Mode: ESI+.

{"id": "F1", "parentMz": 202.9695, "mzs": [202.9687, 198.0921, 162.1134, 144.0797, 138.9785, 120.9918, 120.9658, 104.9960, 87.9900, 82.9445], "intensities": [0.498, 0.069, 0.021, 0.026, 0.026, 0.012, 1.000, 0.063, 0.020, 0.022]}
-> Probably not a sample metabolite as such: salt cluster ion, C4H6O4Na2K+. Confidence 0.97. Elutes at 0.4 min.

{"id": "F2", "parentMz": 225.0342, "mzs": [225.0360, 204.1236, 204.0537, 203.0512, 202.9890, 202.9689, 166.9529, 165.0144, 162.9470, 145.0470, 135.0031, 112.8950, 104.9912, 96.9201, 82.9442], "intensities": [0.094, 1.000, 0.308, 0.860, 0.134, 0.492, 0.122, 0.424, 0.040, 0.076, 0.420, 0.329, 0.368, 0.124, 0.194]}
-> Likely inorganic or metal-containing ion. This scan alone may not settle the call. Confidence 0.78. Elutes at 0.4 min.

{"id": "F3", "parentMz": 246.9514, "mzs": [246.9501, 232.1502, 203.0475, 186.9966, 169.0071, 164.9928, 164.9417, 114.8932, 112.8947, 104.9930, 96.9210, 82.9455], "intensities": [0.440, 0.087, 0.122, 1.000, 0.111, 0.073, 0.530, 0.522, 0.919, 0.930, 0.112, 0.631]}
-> Likely inorganic or metal-containing ion. Confidence 0.80. Elutes at 0.4 min.

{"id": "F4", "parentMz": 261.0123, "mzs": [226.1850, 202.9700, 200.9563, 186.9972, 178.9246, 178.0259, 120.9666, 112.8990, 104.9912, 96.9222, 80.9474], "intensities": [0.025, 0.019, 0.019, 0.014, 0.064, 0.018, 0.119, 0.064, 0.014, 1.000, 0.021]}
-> Likely inorganic or metal-containing ion. Confidence 0.80. Elutes at 0.4 min.

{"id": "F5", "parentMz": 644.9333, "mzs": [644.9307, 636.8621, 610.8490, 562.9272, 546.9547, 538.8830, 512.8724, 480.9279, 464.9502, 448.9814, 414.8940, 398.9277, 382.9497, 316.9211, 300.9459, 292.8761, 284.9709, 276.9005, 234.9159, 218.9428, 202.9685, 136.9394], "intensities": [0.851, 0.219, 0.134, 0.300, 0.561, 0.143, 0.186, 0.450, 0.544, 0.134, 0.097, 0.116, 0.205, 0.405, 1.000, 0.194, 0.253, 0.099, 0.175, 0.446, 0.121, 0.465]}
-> Likely inorganic or metal-containing ion. Confidence 0.80. Elutes at 0.4 min.

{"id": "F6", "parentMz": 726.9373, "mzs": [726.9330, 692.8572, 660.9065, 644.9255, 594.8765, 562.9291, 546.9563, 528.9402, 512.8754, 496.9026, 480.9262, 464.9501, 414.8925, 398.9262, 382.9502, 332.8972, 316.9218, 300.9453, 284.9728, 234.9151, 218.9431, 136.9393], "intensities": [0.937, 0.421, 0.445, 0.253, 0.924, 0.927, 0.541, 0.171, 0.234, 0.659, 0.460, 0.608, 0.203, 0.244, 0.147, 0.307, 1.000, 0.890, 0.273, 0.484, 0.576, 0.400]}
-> Probably not a sample metabolite as such: salt cluster ion, C14H24O18PNa6K2+. Confidence 0.54. Elutes at 0.4 min.

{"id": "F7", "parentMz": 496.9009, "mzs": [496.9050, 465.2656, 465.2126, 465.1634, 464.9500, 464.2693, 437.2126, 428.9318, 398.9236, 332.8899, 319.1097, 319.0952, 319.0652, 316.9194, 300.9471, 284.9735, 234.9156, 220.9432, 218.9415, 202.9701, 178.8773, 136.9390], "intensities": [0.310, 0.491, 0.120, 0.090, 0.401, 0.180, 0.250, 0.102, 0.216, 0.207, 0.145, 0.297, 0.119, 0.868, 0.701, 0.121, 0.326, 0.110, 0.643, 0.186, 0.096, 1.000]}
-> Likely inorganic or metal-containing ion. Confidence 0.80. Elutes at 0.5 min.

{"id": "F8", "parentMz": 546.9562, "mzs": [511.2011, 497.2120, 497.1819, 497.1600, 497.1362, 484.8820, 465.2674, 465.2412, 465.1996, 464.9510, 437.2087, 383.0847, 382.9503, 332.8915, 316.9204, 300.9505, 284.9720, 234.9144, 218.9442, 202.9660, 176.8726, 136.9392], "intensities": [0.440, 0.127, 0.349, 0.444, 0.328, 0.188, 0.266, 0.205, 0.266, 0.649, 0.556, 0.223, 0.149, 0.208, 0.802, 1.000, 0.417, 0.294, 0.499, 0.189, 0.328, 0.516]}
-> Likely inorganic or metal-containing ion. This scan alone may not settle the call. Confidence 0.72. Elutes at 0.5 min.

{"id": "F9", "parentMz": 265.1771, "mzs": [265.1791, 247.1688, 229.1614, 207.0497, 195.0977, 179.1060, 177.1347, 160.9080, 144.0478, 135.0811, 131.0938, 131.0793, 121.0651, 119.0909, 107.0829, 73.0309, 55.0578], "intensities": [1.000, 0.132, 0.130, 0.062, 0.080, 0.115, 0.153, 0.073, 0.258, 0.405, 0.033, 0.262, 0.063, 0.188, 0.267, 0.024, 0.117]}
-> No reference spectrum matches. No formula scored well. Elutes at 0.5 min.

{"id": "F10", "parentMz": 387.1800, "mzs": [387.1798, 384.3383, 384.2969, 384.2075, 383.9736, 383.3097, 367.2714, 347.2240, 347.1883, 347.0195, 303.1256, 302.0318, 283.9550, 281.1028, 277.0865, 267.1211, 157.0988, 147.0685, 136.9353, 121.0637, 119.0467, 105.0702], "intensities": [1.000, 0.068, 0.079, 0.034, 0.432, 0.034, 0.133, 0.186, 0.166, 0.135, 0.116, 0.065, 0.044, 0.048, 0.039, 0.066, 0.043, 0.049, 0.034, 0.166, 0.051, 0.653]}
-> Likely formula C22H26O6 ([M+H]+, ion C22H27O6+). Elutes at 0.5 min.

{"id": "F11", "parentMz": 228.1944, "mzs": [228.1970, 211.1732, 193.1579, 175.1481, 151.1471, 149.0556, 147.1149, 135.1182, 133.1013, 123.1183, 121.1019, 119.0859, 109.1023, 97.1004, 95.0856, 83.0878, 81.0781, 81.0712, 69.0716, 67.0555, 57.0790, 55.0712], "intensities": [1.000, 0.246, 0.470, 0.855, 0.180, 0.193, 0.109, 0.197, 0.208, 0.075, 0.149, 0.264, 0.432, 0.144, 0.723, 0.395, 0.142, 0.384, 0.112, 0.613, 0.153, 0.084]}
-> The ion is C13H26NO2+. Elutes at 0.5 min.

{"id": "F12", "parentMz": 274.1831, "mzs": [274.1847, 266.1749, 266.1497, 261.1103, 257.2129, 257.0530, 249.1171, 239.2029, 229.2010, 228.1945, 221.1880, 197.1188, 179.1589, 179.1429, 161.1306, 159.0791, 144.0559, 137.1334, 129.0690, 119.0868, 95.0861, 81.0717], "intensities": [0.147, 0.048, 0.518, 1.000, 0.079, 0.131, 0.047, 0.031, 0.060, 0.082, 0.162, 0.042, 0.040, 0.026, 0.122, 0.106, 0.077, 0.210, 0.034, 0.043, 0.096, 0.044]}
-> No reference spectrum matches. No formula scored well. Low-mass fragments fit 137.1334 C10H17+, 95.0861 C7H11+. Elutes at 0.5 min.

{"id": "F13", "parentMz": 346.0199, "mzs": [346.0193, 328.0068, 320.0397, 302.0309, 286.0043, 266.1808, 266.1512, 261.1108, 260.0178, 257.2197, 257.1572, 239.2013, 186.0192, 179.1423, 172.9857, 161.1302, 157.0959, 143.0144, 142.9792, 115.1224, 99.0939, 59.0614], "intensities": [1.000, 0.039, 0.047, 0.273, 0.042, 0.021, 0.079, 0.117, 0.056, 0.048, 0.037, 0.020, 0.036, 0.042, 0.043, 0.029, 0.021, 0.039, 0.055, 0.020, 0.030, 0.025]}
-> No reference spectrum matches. No formula scored well. Mass differences fit CO2 to 302.0309, C3H2O3 to 260.0178. Low-mass fragments fit 115.1224 C6H15N2+. Elutes at 0.5 min.

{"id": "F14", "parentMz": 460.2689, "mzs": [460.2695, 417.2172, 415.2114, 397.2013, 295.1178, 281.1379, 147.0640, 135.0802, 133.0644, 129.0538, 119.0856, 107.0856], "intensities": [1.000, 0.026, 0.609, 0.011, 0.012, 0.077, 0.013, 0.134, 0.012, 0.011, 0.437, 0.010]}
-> Tentative composition C26H38NO6+. Confidence 0.59. Elutes at 0.6 min.
Peak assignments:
- m/z 119.0856 C9H11+
- m/z 135.0802 C9H11O+
- m/z 281.1379 C15H21O5+
- m/z 415.2114 C24H31O6+ loss of C2H7N
- m/z 460.2695 precursor

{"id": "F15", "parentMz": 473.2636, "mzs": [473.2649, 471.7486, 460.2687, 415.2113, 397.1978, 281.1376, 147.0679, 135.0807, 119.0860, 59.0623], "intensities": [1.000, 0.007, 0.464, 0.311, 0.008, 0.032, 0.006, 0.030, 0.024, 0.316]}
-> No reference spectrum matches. No formula scored well. Low-mass fragments fit 135.0807 C9H11O+, 119.0860 C9H11+. Elutes at 0.6 min.

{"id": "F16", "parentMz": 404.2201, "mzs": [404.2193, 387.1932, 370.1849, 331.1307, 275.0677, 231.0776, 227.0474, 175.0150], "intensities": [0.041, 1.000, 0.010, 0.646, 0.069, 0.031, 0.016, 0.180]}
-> Likely metal adduct ion. Confidence 0.57. Elutes at 0.7 min.

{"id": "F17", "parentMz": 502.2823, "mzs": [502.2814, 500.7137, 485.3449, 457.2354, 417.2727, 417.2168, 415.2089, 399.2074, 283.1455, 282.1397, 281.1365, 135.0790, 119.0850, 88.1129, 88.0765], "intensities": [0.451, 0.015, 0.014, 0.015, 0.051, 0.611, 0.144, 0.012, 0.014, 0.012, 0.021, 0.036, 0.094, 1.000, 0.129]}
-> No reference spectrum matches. No formula scored well. Low-mass fragments fit 119.0850 C9H11+, 88.1129 C5H14N+, 88.0765 C4H10NO+. Elutes at 0.8 min.

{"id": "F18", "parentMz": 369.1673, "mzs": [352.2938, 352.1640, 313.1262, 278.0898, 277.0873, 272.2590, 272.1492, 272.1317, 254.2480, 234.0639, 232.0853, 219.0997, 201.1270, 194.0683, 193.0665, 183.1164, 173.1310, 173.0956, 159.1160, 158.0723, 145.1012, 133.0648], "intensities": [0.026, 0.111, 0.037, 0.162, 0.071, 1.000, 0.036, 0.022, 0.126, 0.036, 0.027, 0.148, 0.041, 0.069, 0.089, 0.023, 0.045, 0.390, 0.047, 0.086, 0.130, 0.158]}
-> Tentative composition C20H26NaO5+. Some main peaks are unassigned, so the spectrum may be mixed. Elutes at 1.0 min.

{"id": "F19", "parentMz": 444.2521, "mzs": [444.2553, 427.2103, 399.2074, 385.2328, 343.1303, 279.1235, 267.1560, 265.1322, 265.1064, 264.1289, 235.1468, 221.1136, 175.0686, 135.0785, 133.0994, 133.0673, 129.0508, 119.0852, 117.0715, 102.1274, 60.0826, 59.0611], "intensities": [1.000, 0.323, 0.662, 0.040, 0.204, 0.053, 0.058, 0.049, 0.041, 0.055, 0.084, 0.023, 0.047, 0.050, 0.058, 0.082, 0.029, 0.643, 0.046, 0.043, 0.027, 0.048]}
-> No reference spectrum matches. No formula scored well. Low-mass fragments fit 119.0852 C9H11+, 102.1274 C6H16N+, 59.0611 C2H7N2+. Elutes at 1.0 min.

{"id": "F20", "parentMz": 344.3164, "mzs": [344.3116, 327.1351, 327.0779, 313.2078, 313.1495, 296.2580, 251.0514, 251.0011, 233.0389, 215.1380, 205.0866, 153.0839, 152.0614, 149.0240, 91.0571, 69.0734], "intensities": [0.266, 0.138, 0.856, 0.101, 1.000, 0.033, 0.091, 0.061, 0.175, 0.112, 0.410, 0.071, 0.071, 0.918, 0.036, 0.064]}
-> Tentative composition C20H42NO3+. Some main peaks are unassigned, so the spectrum may be mixed. Elutes at 1.1 min.

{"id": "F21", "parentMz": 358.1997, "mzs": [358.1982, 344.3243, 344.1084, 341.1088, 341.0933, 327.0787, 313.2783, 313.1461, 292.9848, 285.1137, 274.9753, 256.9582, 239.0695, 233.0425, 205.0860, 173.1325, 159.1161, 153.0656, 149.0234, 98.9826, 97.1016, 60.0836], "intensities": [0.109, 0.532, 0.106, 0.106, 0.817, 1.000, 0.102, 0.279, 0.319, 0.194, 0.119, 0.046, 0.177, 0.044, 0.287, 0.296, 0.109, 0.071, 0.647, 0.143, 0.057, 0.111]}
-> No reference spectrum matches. No formula scored well. Low-mass fragments fit 173.1325 C13H17+, 159.1161 C12H15+, 97.1016 C7H13+. Elutes at 1.1 min.

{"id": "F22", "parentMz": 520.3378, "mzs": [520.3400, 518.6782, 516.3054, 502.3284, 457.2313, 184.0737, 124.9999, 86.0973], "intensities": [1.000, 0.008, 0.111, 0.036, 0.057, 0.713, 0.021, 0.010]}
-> Likely formula C26H50NO7P ([M+H]+, ion C26H51NO7P+). Class: Glycerophospholipids. Confidence 0.82. Elutes at 1.1 min.
Peak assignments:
- m/z 184.0737 C5H15NO4P+
- m/z 502.3284 C26H49NO6P+ loss of H2O
- m/z 520.3400 precursor

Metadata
Sample origin: Mus musculus
Study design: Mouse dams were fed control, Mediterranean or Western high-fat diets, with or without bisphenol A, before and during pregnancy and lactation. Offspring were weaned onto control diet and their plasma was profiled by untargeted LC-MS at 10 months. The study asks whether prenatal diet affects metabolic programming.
Sample: treatment: maternal Western high-fat diet, no BPA; material: plasma; time: 10 months
Study: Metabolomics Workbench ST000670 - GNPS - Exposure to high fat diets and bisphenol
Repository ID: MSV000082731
